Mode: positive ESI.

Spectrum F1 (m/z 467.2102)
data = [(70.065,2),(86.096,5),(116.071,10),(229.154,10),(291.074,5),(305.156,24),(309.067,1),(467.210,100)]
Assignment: Mass differences fit C6H10O5 to 305.156. Low-mass fragments fit 116.071 C5H10NO2+, 86.096 C5H12N+, 70.065 C4H8N+. Often a marker: 86.096 (leucine or isoleucine immonium); isomers are possible. No confident formula. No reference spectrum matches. Elutes at 54 s.

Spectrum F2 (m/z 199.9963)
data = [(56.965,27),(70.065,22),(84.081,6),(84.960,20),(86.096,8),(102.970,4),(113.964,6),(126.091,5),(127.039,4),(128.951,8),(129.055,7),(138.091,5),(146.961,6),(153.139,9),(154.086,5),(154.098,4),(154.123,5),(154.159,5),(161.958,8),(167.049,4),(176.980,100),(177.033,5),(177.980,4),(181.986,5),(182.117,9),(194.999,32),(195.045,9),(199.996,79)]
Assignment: Probably not a sample metabolite as such: iron adduct ion, FeC2H9N4O2Na+. This scan alone may not settle the call. Confidence 0.92. Elutes at 55 s.

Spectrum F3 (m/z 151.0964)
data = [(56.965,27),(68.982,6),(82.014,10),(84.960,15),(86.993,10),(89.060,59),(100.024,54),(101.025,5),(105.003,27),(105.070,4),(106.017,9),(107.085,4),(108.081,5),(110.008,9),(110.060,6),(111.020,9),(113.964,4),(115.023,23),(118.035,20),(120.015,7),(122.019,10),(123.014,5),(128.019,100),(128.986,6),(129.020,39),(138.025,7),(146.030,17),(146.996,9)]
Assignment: Ion C6H15O4+, likely [M+H]+ of C6H14O4; structure open. Some main peaks are unassigned, so the spectrum may be mixed. Elutes at 55 s.

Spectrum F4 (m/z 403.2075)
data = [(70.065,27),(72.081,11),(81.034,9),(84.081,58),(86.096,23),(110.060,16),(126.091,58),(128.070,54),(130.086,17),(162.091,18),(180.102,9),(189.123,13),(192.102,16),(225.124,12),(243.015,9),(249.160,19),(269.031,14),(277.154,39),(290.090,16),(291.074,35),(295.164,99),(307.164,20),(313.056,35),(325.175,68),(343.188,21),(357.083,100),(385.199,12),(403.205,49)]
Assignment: Mass differences fit C2H4O2 to 343.188. Low-mass fragments fit 126.091 C7H12NO+, 110.060 C6H8NO+, 86.096 C5H12N+, 84.081 C5H10N+, 81.034 C5H5O+, 72.081 C4H10N+, 70.065 C4H8N+. Often a marker: 86.096 (leucine or isoleucine immonium), 84.081 (lysine or pipecolate immonium), 70.065 (proline immonium); isomers are possible. No confident formula. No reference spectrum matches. Elutes at 56 s.

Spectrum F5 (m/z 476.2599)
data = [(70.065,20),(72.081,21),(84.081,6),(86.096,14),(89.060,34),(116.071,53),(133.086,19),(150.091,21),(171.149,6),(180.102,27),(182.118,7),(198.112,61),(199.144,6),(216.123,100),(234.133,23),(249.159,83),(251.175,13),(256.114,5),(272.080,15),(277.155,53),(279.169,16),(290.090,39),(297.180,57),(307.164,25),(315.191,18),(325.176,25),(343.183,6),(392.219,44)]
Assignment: Ion C21H38N3O9+, likely [M+H]+ of C21H37N3O9; structure open. Confidence 0.83. Elutes at 56 s.
Chance of each structure for C21H37N3O9 [M+H]+: CC(C)C(NCC(=O)C(O)C(O)C(O)CO)C(=O)NC(C(=O)N1CCCC1C(=O)O)C(C)C (in silico) (11%) | something else (89%)
Fragment ions: 70.065 C4H8N+ | 72.081 C4H10N+ | 84.081 C5H10N+ | 86.096 C5H12N+ | 89.060 C4H9O2+ | 116.071 C5H10NO2+ | 150.091 C9H12NO+ | 171.149 C9H19N2O+ | 180.102 C10H14NO2+ | 182.118 C10H16NO2+ | 198.112 C10H16NO3+ | 199.144 C10H19N2O2+ | 216.123 C10H18NO4+ | 234.133 C10H20NO5+ | 249.159 C14H21N2O2+ | 251.175 C14H23N2O2+ | 256.114 C7H18N3O7+ | 279.169 C15H23N2O3+ (C6H15NO6 lost) | 297.180 C15H25N2O4+ (C6H13NO5 lost) | 315.191 C15H27N2O5+ (C6H11NO4 lost) | 325.176 C16H25N2O5+ (C5H13NO4 lost) | 392.219 C20H30N3O5+ (CH8O4 lost)

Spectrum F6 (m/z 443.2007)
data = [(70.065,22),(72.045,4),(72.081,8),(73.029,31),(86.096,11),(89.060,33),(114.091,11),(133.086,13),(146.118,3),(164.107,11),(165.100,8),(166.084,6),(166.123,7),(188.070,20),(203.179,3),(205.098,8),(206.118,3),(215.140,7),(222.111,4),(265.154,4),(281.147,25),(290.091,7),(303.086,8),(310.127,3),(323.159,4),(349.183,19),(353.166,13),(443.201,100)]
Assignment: Mass differences fit C6H10O5 to 281.147. Low-mass fragments fit 166.123 C10H16NO+, 164.107 C10H14NO+, 146.118 C7H16NO2+, 114.091 C6H12NO+, 89.060 C4H9O2+, 86.096 C5H12N+, 73.029 C3H5O2+, 72.081 C4H10N+, 72.045 C3H6NO+, 70.065 C4H8N+. Often a marker: 89.060 (polyethylene glycol unit), 86.096 (leucine or isoleucine immonium), 70.065 (proline immonium); isomers are possible. No confident formula. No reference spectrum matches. Elutes at 56 s.

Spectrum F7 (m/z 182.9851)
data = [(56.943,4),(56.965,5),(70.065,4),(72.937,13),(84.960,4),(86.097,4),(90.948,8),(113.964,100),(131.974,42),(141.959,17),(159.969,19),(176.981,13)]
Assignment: Reads as inorganic or metal-containing ion. Confidence 0.80. Elutes at 57 s.

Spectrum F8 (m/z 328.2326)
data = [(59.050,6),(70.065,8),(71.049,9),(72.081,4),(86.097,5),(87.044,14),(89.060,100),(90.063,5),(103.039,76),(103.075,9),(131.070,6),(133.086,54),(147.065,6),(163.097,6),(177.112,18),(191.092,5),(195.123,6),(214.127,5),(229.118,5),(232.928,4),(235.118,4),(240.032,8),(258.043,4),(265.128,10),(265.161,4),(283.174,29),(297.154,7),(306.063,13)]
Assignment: Ion C14H34NO7+, likely [M+NH4]+ of C14H30O7; structure open. Confidence 0.86. Elutes at 57 s.
Chance of each structure for C14H30O7 [M+NH4]+: CCOCCOCCOCCOCCOCCOCCO (38%) | CCC(O)COCCOCCOCCOCCOCCO (4%) | something else (58%)
Fragment ions: 59.050 C3H7O+ | 71.049 C4H7O+ | 87.044 C4H7O2+ | 89.060 C4H9O2+ | 103.039 C4H7O3+ | 103.075 C5H11O2+ | 131.070 C6H11O3+ (C8H23NO4 lost) | 147.065 C6H11O4+ (C8H23NO3 lost) | 163.097 C7H15O4+ (C7H19NO3 lost) | 177.112 C8H17O4+ (C6H17NO3 lost) | 195.123 C8H19O5+ (C6H15NO2 lost) | 283.174 C12H27O7+ (C2H7N lost)

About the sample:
Source: Homo sapiens
MS platform: Q Exactive
Study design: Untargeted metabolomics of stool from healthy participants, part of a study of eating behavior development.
Clinical group: healthy
Extract: ethanol-water (9:1)
Material: stool
Method: C18 RP-UHPLC, Q Exactive, positive mode
Project: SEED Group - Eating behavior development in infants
